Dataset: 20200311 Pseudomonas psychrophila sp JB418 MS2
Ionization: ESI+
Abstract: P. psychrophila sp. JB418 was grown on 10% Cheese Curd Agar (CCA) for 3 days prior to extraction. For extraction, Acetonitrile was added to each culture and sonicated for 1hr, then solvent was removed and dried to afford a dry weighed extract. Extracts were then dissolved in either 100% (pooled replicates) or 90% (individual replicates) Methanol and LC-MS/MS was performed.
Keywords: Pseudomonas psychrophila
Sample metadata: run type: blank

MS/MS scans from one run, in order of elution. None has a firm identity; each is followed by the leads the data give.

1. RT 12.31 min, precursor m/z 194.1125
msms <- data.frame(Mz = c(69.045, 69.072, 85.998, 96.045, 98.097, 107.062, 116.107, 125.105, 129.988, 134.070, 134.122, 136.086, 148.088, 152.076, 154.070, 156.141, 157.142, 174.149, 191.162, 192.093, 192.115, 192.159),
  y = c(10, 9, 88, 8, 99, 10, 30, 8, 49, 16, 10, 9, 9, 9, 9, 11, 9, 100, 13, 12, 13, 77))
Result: No formula scored well. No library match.

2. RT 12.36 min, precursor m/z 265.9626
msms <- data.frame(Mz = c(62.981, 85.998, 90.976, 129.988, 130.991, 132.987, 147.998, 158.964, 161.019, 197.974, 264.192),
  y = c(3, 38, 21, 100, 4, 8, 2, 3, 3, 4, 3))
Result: Likely inorganic or metal-containing ion. (p = 0.80)

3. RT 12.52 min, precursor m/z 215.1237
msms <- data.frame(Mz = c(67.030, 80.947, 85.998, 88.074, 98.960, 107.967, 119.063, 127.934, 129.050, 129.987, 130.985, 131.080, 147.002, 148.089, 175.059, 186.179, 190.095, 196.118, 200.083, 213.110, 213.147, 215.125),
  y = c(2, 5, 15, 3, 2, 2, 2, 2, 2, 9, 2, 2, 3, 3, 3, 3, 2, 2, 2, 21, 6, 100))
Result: No formula scored well. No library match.

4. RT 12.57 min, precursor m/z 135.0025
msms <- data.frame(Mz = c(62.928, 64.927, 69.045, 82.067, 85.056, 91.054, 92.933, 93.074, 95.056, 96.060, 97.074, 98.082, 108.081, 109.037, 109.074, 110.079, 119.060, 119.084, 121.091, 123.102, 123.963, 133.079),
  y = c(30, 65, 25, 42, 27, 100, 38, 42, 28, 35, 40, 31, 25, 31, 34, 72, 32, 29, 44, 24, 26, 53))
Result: No formula scored well. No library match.

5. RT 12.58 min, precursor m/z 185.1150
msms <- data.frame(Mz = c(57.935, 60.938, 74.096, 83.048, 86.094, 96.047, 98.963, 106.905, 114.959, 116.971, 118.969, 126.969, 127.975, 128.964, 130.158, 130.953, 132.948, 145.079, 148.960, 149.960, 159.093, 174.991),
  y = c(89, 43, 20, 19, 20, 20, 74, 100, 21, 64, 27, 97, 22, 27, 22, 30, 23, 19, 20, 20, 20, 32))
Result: No formula scored well. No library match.

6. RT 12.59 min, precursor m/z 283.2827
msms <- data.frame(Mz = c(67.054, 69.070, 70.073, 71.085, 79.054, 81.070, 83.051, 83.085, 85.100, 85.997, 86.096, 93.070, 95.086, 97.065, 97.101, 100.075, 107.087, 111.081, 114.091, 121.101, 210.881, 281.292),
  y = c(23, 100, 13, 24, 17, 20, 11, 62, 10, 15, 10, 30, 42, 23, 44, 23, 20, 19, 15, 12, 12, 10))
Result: No formula scored well. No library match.

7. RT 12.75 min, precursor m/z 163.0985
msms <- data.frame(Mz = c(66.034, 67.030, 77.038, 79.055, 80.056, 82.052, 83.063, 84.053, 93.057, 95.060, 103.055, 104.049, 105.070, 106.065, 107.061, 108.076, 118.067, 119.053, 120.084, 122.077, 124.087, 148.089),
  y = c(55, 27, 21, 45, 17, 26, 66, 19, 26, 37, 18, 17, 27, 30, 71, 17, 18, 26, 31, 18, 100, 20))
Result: Tentative composition C8H11N4+. This spectrum alone may not be enough to confirm it. (p = 0.68).
Annotated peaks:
66.034 C4H4N+
67.030 C3H3N2+
77.038 C6H5+
79.055 C6H7+
93.057 C6H7N+•
95.060 C5H7N2+
104.049 C7H6N+
106.065 C7H8N+
107.061 C6H7N2+
124.087 C6H10N3+

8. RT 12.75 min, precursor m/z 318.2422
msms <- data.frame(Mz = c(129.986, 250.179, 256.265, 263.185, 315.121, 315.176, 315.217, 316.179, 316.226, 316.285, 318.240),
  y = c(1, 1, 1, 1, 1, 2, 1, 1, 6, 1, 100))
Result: Tentative composition C20H32NO2+.

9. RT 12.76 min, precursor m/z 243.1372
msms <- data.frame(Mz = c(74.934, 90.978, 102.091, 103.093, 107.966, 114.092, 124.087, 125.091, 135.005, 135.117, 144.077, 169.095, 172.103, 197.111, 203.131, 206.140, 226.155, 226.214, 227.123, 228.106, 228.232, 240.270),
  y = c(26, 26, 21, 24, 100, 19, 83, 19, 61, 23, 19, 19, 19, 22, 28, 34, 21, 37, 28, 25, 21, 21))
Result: No formula scored well. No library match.

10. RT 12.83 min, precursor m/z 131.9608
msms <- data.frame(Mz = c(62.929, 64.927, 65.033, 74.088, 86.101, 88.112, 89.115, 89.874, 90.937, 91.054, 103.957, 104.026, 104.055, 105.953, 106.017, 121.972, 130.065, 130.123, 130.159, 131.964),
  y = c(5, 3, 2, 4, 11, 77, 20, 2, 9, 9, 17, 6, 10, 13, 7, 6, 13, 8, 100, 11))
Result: No formula scored well. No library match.

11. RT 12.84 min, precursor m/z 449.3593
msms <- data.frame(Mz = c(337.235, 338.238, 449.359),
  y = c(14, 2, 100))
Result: C26H50NaO4+; most likely C26H50O4 as [M+Na]+. No structure assigned. Another ion of the same compound would help confirm this. (p = 0.92).
Annotated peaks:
337.235 C18H34NaO4+
449.359 C26H50NaO4+ precursor

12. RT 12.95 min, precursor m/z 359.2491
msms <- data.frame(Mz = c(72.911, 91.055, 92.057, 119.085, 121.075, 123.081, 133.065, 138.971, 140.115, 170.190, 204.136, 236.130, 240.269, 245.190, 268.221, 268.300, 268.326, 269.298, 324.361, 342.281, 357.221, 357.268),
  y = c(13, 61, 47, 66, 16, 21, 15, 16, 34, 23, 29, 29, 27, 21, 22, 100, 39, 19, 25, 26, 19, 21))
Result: No formula scored well. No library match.

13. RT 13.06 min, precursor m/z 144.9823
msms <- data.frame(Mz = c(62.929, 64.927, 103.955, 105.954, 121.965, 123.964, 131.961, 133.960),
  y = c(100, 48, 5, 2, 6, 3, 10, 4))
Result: Likely inorganic or metal-containing ion. (p = 0.80)

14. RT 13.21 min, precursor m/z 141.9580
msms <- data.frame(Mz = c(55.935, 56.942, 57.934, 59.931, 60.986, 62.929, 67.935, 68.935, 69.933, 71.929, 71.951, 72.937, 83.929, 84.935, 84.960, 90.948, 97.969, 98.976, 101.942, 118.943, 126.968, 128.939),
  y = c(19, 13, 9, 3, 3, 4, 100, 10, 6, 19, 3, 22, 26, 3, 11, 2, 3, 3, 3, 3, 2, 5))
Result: Likely inorganic or metal-containing ion. (p = 0.80)

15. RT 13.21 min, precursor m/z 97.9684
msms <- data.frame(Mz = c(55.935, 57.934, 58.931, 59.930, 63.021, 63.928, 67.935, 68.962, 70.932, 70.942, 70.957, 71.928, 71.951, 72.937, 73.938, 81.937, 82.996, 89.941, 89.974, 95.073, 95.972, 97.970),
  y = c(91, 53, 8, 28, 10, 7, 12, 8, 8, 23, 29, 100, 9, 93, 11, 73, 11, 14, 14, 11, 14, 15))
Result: Likely inorganic or metal-containing ion. (p = 0.80)

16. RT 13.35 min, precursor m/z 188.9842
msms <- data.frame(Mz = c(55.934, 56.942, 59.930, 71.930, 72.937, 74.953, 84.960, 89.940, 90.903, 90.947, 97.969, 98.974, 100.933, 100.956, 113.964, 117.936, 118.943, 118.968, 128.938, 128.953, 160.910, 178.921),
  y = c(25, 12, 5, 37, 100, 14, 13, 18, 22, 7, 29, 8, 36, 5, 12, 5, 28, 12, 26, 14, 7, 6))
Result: Likely inorganic or metal-containing ion. (p = 0.80)

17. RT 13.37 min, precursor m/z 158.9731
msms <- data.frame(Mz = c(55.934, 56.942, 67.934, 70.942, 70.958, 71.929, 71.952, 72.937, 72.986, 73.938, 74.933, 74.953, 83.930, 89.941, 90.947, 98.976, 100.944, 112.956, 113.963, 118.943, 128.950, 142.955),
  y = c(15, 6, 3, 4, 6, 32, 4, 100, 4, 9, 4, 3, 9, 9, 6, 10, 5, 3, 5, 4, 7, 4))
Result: Likely inorganic or metal-containing ion. (p = 0.80)

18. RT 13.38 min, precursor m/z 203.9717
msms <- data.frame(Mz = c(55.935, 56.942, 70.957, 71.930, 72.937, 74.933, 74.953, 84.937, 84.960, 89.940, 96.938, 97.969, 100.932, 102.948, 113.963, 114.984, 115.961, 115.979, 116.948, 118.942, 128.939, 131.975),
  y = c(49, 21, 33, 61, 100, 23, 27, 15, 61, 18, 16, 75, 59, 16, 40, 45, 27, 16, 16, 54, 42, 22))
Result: Likely inorganic or metal-containing ion. (p = 0.80)

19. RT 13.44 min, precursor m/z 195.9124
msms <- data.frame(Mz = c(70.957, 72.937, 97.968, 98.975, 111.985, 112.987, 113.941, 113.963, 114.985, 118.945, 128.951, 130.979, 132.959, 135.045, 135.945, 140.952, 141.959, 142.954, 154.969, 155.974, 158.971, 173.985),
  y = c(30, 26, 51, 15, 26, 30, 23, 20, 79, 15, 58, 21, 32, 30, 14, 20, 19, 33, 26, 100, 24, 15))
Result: Likely inorganic or metal-containing ion. (p = 0.80)

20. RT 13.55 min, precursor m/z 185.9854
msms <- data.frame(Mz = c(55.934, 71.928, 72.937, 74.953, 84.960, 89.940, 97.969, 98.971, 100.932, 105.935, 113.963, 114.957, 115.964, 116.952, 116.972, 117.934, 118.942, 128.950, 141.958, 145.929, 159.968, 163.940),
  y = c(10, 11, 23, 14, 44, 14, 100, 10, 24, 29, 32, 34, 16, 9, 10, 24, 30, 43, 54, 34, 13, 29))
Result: Likely inorganic or metal-containing ion. (p = 0.80)

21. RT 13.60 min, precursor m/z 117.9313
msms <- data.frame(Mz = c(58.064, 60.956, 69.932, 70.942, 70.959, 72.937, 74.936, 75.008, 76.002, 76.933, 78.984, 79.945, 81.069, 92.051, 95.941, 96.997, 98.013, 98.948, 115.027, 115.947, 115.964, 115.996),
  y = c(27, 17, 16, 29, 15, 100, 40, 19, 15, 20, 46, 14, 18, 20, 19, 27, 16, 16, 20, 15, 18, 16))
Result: No formula scored well. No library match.

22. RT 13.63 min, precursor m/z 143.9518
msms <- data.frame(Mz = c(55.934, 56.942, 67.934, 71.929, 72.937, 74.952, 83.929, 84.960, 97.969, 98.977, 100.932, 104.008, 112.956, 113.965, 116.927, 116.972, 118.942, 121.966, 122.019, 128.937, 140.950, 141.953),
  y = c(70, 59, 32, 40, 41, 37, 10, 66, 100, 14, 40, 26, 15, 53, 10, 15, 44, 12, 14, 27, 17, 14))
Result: No formula scored well. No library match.
